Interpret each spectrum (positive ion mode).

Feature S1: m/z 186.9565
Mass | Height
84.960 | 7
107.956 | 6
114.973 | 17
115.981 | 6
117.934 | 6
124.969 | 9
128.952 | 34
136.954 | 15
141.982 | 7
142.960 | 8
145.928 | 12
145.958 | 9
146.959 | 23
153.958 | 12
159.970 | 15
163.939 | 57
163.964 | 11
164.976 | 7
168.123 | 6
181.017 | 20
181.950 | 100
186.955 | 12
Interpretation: Likely inorganic or metal-containing ion. RT 13.6 min.

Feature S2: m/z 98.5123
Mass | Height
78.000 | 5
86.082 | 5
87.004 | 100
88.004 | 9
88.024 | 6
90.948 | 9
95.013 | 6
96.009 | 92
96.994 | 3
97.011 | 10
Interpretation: Unknown. RT 13.5 min.

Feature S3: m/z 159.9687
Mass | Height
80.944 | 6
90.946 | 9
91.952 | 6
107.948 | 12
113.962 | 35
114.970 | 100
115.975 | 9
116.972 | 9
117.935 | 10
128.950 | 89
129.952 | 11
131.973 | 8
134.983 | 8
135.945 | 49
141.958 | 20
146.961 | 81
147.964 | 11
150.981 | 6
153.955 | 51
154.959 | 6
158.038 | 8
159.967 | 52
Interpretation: Likely inorganic or metal-containing ion. RT 13.6 min.

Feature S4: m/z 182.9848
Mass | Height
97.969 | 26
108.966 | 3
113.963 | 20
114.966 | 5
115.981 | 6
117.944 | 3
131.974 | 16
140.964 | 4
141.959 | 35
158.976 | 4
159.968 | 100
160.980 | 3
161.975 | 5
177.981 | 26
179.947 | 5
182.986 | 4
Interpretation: Likely inorganic or metal-containing ion. RT 13.6 min.

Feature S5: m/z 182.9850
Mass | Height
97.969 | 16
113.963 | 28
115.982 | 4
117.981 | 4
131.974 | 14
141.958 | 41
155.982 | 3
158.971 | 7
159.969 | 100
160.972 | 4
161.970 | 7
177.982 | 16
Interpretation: Likely inorganic or metal-containing ion. RT 13.6 min.

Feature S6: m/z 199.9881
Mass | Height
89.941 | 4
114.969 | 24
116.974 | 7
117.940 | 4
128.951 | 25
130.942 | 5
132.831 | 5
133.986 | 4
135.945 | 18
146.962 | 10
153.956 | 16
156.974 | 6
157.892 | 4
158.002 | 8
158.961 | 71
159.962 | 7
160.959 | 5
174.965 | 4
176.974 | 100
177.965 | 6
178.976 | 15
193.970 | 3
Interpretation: Likely inorganic or metal-containing ion. RT 13.6 min.

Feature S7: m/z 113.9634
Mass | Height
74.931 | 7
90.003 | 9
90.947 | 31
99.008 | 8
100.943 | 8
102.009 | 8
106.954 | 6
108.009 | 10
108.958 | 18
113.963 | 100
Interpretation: Likely inorganic or metal-containing ion. RT 13.5 min.

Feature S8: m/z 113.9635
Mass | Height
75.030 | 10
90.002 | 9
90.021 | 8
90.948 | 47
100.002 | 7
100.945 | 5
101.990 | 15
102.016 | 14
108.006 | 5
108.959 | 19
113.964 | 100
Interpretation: Likely inorganic or metal-containing ion. This scan alone may not settle the call. RT 13.5 min.

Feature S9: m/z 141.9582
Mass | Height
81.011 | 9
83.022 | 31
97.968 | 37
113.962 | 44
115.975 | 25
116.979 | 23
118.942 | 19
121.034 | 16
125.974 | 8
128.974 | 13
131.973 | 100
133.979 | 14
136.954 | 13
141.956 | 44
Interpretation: Likely inorganic or metal-containing ion. RT 13.6 min.

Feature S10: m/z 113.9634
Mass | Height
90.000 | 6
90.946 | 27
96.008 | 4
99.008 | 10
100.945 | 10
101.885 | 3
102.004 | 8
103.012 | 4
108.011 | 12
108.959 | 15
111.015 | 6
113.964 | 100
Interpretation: Likely inorganic or metal-containing ion. RT 13.6 min.

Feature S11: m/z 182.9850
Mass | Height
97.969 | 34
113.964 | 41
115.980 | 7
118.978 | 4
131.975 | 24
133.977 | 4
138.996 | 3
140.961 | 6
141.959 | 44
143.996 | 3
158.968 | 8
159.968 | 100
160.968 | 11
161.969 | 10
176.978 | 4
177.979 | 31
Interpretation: Likely inorganic or metal-containing ion. RT 13.5 min.

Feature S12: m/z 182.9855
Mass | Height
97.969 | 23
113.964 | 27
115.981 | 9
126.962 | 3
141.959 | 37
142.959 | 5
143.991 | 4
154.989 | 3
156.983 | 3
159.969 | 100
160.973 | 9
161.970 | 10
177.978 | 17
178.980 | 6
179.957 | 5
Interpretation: Likely inorganic or metal-containing ion. RT 13.6 min.

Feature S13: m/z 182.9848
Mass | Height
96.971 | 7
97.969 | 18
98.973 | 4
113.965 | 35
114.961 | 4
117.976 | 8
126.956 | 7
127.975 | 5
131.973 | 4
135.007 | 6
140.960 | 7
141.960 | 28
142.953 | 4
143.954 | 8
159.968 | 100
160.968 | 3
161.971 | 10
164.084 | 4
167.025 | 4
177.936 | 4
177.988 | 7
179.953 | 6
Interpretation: Likely inorganic or metal-containing ion. RT 13.5 min.

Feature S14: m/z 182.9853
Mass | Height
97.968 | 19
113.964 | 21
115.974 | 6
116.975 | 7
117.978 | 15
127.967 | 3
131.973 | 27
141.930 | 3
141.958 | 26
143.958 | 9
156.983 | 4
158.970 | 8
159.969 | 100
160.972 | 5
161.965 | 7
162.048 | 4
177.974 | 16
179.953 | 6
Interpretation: Likely inorganic or metal-containing ion. RT 13.5 min.

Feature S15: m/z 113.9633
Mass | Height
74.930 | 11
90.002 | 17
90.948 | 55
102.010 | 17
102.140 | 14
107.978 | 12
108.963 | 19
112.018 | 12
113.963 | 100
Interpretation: Reads as iron adduct ion (FeC2H4NO+). This scan alone may not settle the call. RT 13.5 min.

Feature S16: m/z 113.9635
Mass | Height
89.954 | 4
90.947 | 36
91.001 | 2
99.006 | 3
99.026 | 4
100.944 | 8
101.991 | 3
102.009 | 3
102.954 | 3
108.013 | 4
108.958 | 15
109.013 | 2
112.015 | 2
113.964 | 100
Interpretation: Likely inorganic or metal-containing ion. RT 13.6 min.

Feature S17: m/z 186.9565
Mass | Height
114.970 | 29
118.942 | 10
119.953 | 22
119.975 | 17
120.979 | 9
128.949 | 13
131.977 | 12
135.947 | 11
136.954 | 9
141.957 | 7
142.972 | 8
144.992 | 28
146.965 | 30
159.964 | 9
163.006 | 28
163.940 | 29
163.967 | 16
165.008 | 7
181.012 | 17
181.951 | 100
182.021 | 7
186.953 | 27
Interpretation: Likely inorganic or metal-containing ion. This scan alone may not settle the call. RT 13.5 min.

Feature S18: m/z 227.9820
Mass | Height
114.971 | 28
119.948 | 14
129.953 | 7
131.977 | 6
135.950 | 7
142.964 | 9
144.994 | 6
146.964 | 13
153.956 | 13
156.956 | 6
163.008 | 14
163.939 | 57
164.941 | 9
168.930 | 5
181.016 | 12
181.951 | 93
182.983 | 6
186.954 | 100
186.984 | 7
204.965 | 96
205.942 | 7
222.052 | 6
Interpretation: Likely inorganic or metal-containing ion. RT 13.6 min.

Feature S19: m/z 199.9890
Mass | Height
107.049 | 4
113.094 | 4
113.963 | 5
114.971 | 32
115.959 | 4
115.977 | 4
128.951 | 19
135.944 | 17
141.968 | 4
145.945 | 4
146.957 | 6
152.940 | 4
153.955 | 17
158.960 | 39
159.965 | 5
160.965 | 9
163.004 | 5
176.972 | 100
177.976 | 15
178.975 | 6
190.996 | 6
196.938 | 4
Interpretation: Likely inorganic or metal-containing ion. RT 13.6 min.

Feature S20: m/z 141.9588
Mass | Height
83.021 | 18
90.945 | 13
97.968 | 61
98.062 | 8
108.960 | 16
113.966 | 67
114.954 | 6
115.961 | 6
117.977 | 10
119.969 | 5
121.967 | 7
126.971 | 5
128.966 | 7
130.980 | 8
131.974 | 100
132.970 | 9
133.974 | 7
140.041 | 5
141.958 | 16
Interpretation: Likely inorganic or metal-containing ion. RT 13.6 min.

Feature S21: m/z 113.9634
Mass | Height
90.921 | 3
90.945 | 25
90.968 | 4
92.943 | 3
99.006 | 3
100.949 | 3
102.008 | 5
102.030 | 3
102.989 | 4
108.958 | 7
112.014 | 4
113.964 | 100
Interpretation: Likely inorganic or metal-containing ion. This scan alone may not settle the call. RT 13.6 min.

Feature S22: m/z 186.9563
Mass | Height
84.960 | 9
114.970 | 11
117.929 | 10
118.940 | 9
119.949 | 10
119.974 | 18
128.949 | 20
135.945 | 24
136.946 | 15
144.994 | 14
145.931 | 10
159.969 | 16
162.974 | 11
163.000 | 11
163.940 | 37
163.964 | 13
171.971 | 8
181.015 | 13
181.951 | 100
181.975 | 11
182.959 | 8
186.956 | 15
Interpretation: Likely inorganic or metal-containing ion. This scan alone may not settle the call. RT 13.5 min.

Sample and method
Sample origin: Mus musculus
Acquired on: Bruker impact HD (Q-TOF)
Preparation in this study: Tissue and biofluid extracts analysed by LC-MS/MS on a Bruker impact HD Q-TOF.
Treatment: poly(I:C) (maternal immune stimulation)
Time: embryonic day 17.5
Material: urine
Data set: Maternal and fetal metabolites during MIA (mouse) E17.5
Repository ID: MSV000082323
